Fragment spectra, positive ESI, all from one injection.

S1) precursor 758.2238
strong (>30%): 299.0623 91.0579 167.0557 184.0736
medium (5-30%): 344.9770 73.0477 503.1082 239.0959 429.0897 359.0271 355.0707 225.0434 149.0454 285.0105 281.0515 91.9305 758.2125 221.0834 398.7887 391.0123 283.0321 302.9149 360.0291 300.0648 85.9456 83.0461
Reads as siloxane background ion. Retention time: 1.1 min.

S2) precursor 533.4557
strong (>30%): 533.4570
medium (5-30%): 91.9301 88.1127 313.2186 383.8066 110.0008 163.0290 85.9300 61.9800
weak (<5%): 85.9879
Ion formula C32H62NaO4+; adduct and structure open. Another ion of the same compound would help confirm this. Retention time: 0.9 min.

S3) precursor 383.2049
strong (>30%): 383.2045 [C18H32NaO7+ (precursor)] 103.0759 [C5H11O2+] 81.0707 [C6H9+]
medium (5-30%): 59.0500 [C3H7O+] 87.0447 [C4H7O2+] 91.9327 59.0613 107.0498 [C7H7O+] 135.1167 [C10H15+] 95.0864 [C7H11+] 157.1017 [C12H13+] 327.1396 93.0704 [C7H9+] 250.8628 88.1128
Ion formula probably C18H32NaO7+. The call may need more than this one scan. Retention time: 1.2 min.
Chance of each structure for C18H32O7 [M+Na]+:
Tributyl citrate, CCCCOC(=O)CC(O)(CC(=O)OCCCC)C(=O)OCCCC: 0.32
tris(2-methylpropyl) 2-hydroxypropane-1,2,3-tricarboxylate, CC(C)COC(=O)CC(O)(CC(=O)OCC(C)C)C(=O)OCC(C)C: 0.05
dibutyl 2-(1-butylperoxyethenyl)-2-hydroxybutanedioate, C=C(OOCCCC)C(O)(CC(=O)OCCCC)C(=O)OCCCC: 0.05
none of these: 0.58

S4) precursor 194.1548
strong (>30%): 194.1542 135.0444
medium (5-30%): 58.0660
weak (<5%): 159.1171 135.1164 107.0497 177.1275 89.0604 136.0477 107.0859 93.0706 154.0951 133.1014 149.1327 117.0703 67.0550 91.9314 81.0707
Likely formula C12H19NO ([M+H]+, ion C12H20NO+). Retention time: 1.1 min.

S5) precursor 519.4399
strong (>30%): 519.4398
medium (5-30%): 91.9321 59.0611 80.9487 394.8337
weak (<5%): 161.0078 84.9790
Ion formula C31H60NaO4+; adduct and structure open. Another ion of the same compound would help confirm this. Retention time: 1.1 min.

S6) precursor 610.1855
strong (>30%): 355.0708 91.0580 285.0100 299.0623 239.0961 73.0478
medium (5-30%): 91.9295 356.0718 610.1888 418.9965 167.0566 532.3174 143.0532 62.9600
Reads as siloxane background ion. Retention time: 1.1 min.

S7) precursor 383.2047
strong (>30%): 383.2046 [C18H32NaO7+ (precursor)] 103.0759 [C5H11O2+] 81.0706 [C6H9+]
medium (5-30%): 95.0861 [C7H11+] 87.0447 [C4H7O2+] 59.0501 [C3H7O+] 91.9296 59.0613 83.0859 [C6H11+] 307.7339 362.1805
weak (<5%): 57.0707 [C4H9+] 175.1321 90.0751
Ion formula probably C18H32NaO7+. The call may need more than this one scan. Retention time: 1.0 min.
Chance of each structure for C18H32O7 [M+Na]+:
Tributyl citrate, CCCCOC(=O)CC(O)(CC(=O)OCCCC)C(=O)OCCCC: 0.32
tris(2-methylpropyl) 2-hydroxypropane-1,2,3-tricarboxylate, CC(C)COC(=O)CC(O)(CC(=O)OCC(C)C)C(=O)OCC(C)C: 0.05
dibutyl 2-(1-butylperoxyethenyl)-2-hydroxybutanedioate, C=C(OOCCCC)C(O)(CC(=O)OCCCC)C(=O)OCCCC: 0.05
none of these: 0.58

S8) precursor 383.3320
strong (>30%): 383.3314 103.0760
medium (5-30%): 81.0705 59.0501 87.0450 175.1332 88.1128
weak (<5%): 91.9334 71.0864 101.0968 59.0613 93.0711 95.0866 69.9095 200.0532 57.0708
Ion formula C27H43O+; adduct and structure open. This scan alone may not settle the call. Retention time: 1.1 min.

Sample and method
Sample origin: Homo sapiens
Instrument: Q-Exactive
Preparation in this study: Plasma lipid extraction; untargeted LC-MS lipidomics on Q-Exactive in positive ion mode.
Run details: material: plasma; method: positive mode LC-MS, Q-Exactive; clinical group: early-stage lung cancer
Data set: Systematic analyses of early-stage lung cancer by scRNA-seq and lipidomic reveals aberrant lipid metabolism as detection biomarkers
